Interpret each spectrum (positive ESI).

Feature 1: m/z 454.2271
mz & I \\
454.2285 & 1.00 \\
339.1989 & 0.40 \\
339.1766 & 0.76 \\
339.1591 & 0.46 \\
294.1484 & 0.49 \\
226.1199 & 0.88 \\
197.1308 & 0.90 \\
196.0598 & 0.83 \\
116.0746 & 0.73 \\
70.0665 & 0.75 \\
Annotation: No confident formula. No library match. tR 7.8 min.

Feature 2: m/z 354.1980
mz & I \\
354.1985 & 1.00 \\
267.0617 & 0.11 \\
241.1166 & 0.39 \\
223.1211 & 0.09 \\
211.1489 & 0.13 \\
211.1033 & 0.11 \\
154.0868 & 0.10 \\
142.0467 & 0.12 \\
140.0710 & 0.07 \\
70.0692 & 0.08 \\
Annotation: The ion is C15H29N3NaO5+. Another ion of the same compound would help confirm this. tR 7.8 min.

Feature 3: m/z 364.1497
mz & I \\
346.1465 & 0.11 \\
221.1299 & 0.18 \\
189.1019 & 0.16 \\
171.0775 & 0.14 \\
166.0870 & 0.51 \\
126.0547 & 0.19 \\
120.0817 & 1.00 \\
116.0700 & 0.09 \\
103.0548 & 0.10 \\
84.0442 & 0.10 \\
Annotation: The ion is C17H22N3O6+. tR 7.8 min.
Annotated peaks: 84.0442 = C4H6NO+; 103.0548 = C8H7+; 116.0700 = C5H10NO2+; 120.0817 = C8H10N+; 126.0547 = C6H8NO2+; 166.0870 = C9H12NO2+; 171.0775 = C7H11N2O3+; 189.1019 = C11H13N2O+; 221.1299 = C12H17N2O2+
Chance of each structure for C17H23N3O7 [M+H-H2O]+: Glu-Ser-Phe, NC(CCC(=O)O)C(=O)NC(CO)C(=O)NC(Cc1ccccc1)C(=O)O, p=30%; something else, p=70%

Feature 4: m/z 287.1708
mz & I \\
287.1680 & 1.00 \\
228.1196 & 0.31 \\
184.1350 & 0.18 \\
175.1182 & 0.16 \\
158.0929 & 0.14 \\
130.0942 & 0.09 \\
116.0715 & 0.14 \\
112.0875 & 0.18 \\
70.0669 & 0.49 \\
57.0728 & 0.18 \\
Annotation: By mass alone: 116.0715 C5H10NO2+. No confident formula. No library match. tR 7.8 min.

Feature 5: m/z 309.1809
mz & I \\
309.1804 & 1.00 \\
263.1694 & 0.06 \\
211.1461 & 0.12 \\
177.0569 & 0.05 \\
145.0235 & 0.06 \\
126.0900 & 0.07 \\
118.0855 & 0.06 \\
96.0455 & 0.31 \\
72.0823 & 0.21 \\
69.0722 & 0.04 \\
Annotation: By mass alone: 118.0855 C5H12NO2+, 96.0455 C5H6NO+. No confident formula. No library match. tR 7.9 min.

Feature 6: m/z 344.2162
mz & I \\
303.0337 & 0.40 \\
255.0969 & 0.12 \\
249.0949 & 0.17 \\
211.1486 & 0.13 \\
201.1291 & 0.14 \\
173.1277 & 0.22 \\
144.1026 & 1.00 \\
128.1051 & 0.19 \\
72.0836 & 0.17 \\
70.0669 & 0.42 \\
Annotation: By mass alone: 144.1026 C7H14NO2+. No confident formula. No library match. tR 7.9 min.

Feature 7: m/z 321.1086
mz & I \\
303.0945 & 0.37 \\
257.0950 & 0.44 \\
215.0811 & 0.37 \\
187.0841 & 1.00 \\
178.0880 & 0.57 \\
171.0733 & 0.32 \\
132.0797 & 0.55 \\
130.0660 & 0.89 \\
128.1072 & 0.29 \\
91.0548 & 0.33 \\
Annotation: Mass differences fit CH2O2 + H2O to 257.0950. By mass alone: 130.0660 C9H8N+, 91.0548 C7H7+. No confident formula. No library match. tR 7.9 min.

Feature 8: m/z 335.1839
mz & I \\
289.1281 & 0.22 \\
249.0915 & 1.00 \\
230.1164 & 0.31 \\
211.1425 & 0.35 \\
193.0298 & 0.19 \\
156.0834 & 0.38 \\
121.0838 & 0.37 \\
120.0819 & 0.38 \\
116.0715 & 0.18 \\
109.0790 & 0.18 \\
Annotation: By mass alone: 120.0819 C8H10N+, 116.0715 C5H10NO2+. No confident formula. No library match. tR 7.9 min.

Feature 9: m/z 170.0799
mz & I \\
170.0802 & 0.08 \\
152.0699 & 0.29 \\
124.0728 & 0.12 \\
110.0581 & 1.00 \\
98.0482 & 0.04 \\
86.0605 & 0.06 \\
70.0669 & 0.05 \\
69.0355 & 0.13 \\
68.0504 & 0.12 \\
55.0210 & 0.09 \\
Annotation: Best ion formula, uncertain: C8H12NO3+. Some main peaks are unassigned, so the spectrum may be mixed. tR 7.9 min.

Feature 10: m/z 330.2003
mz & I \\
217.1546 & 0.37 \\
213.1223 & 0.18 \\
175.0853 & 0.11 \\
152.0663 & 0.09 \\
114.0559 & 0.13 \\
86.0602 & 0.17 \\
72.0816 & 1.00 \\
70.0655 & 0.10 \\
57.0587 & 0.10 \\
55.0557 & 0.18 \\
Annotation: By mass alone: 114.0559 C5H8NO2+, 86.0602 C4H8NO+, 72.0816 C4H10N+, 70.0655 C4H8N+. No confident formula. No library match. tR 7.9 min.

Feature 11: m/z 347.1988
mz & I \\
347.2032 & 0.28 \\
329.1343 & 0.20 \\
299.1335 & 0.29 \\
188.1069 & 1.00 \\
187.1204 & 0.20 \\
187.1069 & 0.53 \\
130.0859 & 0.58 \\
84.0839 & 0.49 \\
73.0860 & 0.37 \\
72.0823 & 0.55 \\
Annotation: Best ion formula, uncertain: C15H28N3O6+. The selected precursor is its M+1 isotope peak. tR 8.0 min.

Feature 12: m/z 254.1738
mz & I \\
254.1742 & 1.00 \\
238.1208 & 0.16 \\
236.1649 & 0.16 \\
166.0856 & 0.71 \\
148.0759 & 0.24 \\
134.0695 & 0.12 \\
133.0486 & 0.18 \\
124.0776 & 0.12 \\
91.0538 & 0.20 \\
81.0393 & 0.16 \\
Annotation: Likely formula C14H23NO3 ([M+H]+, ion C14H24NO3+). tR 8.0 min.
Annotated peaks: 91.0538 = C7H7+; 166.0856 = C9H12NO2+ loss of C5H12O; 236.1649 = C14H22NO2+ loss of H2O; 254.1742 = precursor

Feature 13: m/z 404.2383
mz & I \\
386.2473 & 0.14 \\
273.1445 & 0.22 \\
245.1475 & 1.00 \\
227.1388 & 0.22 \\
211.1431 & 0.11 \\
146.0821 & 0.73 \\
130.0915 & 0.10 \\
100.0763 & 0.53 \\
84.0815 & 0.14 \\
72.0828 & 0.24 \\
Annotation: By mass alone: 146.0821 C6H12NO3+, 100.0763 C5H10NO+, 84.0815 C5H10N+. No confident formula. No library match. tR 8.0 min.

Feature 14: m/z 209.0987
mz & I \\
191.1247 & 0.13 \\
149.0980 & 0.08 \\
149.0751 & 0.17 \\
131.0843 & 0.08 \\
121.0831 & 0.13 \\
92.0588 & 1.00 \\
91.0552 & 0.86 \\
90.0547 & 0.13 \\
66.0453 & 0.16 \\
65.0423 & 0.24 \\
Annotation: By mass alone: 91.0552 C7H7+. No confident formula. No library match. tR 8.0 min.

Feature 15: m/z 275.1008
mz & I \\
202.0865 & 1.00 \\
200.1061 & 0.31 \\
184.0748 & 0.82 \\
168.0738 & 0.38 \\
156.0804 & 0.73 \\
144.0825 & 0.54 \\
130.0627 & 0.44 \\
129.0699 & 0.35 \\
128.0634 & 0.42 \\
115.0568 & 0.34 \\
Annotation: By mass alone: 156.0804 C11H10N+, 129.0699 C10H9+. Formula candidates: C14H15N2O4+ (score 0.29, explains 47%). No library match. tR 8.0 min.

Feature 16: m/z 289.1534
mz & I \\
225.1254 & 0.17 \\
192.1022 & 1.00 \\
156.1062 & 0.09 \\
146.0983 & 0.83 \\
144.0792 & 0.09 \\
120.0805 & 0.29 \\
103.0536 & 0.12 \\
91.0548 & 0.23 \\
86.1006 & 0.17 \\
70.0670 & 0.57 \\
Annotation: By mass alone: 120.0805 C8H10N+, 91.0548 C7H7+. No confident formula. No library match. tR 8.0 min.

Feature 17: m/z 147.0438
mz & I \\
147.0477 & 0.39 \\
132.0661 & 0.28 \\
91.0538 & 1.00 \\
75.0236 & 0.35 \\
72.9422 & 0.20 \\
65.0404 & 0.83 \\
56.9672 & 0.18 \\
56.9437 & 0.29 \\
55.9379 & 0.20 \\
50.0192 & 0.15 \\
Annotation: Best ion formula, uncertain: C9H7O2+. This spectrum alone may not be enough to confirm it. Some main peaks are unassigned, so the spectrum may be mixed. tR 8.0 min.

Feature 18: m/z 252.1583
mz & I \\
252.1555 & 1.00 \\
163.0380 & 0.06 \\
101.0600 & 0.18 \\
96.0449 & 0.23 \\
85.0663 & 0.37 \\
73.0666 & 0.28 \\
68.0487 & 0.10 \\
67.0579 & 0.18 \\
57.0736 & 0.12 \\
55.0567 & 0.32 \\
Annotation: By mass alone: 96.0449 C5H6NO+. No confident formula. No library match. tR 8.1 min.

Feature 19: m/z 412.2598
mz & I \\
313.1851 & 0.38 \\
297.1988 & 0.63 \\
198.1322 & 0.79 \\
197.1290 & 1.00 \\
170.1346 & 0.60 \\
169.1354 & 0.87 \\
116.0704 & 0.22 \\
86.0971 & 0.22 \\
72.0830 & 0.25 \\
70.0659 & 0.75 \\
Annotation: By mass alone: 116.0704 C5H10NO2+, 86.0971 C5H12N+, 70.0659 C4H8N+. No confident formula. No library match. tR 8.1 min.

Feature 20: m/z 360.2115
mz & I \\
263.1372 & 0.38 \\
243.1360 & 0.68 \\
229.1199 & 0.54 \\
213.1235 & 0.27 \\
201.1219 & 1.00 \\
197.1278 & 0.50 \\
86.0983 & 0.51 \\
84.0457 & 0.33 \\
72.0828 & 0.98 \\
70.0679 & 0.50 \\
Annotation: The ion is C16H30N3O6+. tR 8.1 min.

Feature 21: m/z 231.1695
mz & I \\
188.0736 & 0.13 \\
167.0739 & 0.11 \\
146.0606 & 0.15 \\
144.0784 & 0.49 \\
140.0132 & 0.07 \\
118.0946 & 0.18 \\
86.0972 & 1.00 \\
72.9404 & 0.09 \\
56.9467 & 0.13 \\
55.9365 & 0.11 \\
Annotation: By mass alone: 86.0972 C5H12N+. Formula candidates: C11H23N2O3+ (score 0.24, explains 32%). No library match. tR 8.1 min.

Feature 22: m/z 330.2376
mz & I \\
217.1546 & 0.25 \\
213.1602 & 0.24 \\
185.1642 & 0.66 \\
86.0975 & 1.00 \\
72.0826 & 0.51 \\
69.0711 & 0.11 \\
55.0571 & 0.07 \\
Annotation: Likely formula C16H31N3O4 ([M+H]+, ion C16H32N3O4+). tR 8.1 min.
Annotated peaks: 69.0711 = C5H9+; 86.0975 = C5H12N+; 185.1642 = C10H21N2O+; 213.1602 = C11H21N2O2+; 217.1546 = C10H21N2O3+
Chance of each structure for C16H31N3O4 [M+H]+: Leu-Val-Val, CC(C)CC(N)C(=O)NC(C(=O)NC(C(=O)O)C(C)C)C(C)C, p=11%; Ile-Val-Val, CCC(C)C(N)C(=O)NC(C(=O)NC(C(=O)O)C(C)C)C(C)C, p=5%; Val-Ile-Val, CCC(C)C(NC(=O)C(N)C(C)C)C(=O)NC(C(=O)O)C(C)C, p=5%; Val-Leu-Val, CC(C)CC(NC(=O)C(N)C(C)C)C(=O)NC(C(=O)O)C(C)C, p=3%; something else, p=76%

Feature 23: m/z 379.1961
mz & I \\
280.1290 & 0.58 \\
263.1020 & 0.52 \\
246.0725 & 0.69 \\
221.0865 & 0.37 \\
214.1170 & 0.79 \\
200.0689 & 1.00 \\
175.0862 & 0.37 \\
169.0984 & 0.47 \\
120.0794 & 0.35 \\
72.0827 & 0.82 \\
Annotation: Likely formula C18H26N4O5 ([M+H]+, ion C18H27N4O5+). A better scan would help confirm this. tR 8.1 min.
Annotated peaks: 169.0984 = C8H13N2O2+; 175.0862 = C10H11N2O+; 263.1020 = C13H15N2O4+; 280.1290 = C13H18N3O4+ loss of C5H9NO
Chance of each structure for C18H26N4O5 [M+H]+: Val-Asn-Phe, CC(C)C(N)C(=O)NC(CC(N)=O)C(=O)NC(Cc1ccccc1)C(=O)O, p=22%; Asn-Val-Phe, CC(C)C(NC(=O)C(N)CC(N)=O)C(=O)NC(Cc1ccccc1)C(=O)O, p=7%; Asn-Phe-Val, CC(C)C(NC(=O)C(Cc1ccccc1)NC(=O)C(N)CC(N)=O)C(=O)O, p=5%; CCCC(N)C(=O)NC(CC(N)=O)C(=O)NC(Cc1ccccc1)C(=O)O (in silico), p=3%; Val-Phe-Asn, CC(C)C(N)C(=O)NC(Cc1ccccc1)C(=O)NC(CC(N)=O)C(=O)O, p=3%; something else, p=60%

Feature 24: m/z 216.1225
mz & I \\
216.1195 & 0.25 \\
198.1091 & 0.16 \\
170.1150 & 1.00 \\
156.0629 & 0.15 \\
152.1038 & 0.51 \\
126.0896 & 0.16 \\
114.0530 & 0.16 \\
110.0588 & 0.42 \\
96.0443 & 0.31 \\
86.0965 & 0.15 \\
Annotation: Best ion formula, uncertain: C10H18NO4+. A better scan would help confirm this. tR 8.2 min.

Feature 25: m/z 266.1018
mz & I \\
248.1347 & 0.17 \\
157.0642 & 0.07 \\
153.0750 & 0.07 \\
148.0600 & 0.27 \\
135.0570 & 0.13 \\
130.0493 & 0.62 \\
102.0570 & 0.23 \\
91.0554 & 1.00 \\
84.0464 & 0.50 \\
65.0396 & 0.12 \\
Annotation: Best ion formula, uncertain: C13H16NO5+. This spectrum alone may not be enough to confirm it. tR 8.2 min.
Annotated peaks: 65.0396 = C5H5+; 91.0554 = C7H7+; 130.0493 = C5H8NO3+; 148.0600 = C5H10NO4+; 157.0642 = C11H9O+
Chance of each structure for C13H15NO5 [M+H]+: 1-(2,4-dihydroxybenzoyl)piperidine-2-carboxylic acid, O=C(O)C1CCCCN1C(=O)c1ccc(O)cc1O, p=10%; 1-(2,5-dihydroxybenzoyl)piperidine-2-carboxylic acid, O=C(O)C1CCCCN1C(=O)c1cc(O)ccc1O, p=3%; something else, p=87%

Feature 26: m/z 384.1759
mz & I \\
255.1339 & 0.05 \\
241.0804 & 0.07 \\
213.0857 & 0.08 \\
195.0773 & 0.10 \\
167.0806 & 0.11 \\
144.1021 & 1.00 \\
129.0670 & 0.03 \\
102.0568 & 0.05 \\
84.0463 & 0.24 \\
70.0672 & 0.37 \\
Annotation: Best ion formula, uncertain: C17H26N3O7+. tR 8.2 min.
Annotated peaks: 144.1021 = C7H14NO2+; 167.0806 = C8H11N2O2+; 195.0773 = C9H11N2O3+; 213.0857 = C9H13N2O4+; 241.0804 = C10H13N2O5+; 255.1339 = C12H19N2O4+

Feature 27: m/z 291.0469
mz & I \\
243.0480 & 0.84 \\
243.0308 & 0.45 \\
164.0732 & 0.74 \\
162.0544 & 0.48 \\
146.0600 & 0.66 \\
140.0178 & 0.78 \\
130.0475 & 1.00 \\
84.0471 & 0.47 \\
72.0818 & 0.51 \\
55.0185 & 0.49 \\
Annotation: By mass alone: 72.0818 C4H10N+, 55.0185 C3H3O+. No confident formula. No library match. tR 8.2 min.

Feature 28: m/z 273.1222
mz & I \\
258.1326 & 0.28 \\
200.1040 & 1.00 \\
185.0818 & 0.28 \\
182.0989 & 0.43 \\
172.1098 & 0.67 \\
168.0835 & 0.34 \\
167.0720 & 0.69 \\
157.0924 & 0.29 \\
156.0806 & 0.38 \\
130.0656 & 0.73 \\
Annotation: Likely formula C15H16N2O3 ([M+H]+, ion C15H17N2O3+). tR 8.2 min.

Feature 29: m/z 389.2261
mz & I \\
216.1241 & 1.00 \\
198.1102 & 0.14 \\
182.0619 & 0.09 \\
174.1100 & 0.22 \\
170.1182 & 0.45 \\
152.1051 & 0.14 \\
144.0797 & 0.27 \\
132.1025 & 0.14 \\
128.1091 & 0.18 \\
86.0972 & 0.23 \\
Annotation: By mass alone: 132.1025 C6H14NO2+, 86.0972 C5H12N+. No confident formula. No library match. tR 8.2 min.

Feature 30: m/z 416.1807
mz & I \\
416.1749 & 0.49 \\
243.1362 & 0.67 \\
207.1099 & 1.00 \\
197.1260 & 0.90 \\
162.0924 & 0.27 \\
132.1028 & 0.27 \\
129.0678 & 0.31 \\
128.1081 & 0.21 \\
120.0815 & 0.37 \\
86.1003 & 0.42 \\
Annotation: By mass alone: 132.1028 C6H14NO2+, 128.1081 C7H14NO+, 120.0815 C8H10N+. No confident formula. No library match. tR 8.2 min.

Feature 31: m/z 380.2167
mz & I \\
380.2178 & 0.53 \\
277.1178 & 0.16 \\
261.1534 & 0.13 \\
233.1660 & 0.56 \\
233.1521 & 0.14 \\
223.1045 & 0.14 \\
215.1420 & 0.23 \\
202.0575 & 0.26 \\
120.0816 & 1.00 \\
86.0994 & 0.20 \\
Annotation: Likely formula C19H29N3O5 ([M+H]+, ion C19H30N3O5+). tR 8.2 min.
Annotated peaks: 120.0816 = C8H10N+; 202.0575 = C7H10N2O5+•; 233.1521 = C13H19N3O+•; 233.1660 = C14H21N2O+; 277.1178 = C14H17N2O4+; 380.2178 = precursor
Chance of each structure for C19H29N3O5 [M+H]+: Phe-Leu-Thr, CC(C)CC(NC(=O)C(N)Cc1ccccc1)C(=O)NC(C(=O)O)C(C)O, p=15%; Leu-Phe-Thr, CC(C)CC(N)C(=O)NC(Cc1ccccc1)C(=O)NC(C(=O)O)C(C)O, p=12%; Phe-Ile-Thr, CCC(C)C(NC(=O)C(N)Cc1ccccc1)C(=O)NC(C(=O)O)C(C)O, p=7%; Phe-Thr-Leu, CC(C)CC(NC(=O)C(NC(=O)C(N)Cc1ccccc1)C(C)O)C(=O)O, p=3%; Thr-Leu-Phe, CC(C)CC(NC(=O)C(N)C(C)O)C(=O)NC(Cc1ccccc1)C(=O)O, p=3%; something else, p=60%

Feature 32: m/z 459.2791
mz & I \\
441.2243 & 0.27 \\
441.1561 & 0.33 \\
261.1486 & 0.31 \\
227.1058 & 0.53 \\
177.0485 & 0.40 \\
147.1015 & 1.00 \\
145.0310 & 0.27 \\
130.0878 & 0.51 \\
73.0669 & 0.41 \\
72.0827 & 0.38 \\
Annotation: Best ion formula, uncertain: C20H43O11+. A better scan would help confirm this. tR 8.2 min.

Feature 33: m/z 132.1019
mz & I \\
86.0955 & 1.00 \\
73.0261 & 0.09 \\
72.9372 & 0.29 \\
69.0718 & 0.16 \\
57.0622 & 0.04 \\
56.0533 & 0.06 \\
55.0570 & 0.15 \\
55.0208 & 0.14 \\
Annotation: [M+H]+ of C6H13NO2; probably Isoleucine, CCC(C)C(N)C(=O)O or a near isomer. A better scan would help confirm this. tR 8.2 min.
Annotated peaks: 86.0955 = C5H12N+ loss of CH2O2
Chance of each structure for C6H13NO2 [M+H]+: Isoleucine, CCC(C)C(N)C(=O)O, p=77%; something else, p=23%

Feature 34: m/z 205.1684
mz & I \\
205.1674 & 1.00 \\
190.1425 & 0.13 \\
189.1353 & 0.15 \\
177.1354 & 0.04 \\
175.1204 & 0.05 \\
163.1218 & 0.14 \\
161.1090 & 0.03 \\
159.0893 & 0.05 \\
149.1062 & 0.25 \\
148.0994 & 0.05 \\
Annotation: Mass differences fit C3H6 to 163.1218, C4H8 to 149.1062. No confident formula. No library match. tR 8.3 min.

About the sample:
Source given for the study: vinegar
Instrument: Agilent 5977B,  TripleTOF5600
Run details: material: commercial vinegar
Dataset: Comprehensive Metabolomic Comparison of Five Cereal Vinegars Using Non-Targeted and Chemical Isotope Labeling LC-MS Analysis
Tags: GC-MS, LC-MS
MassIVE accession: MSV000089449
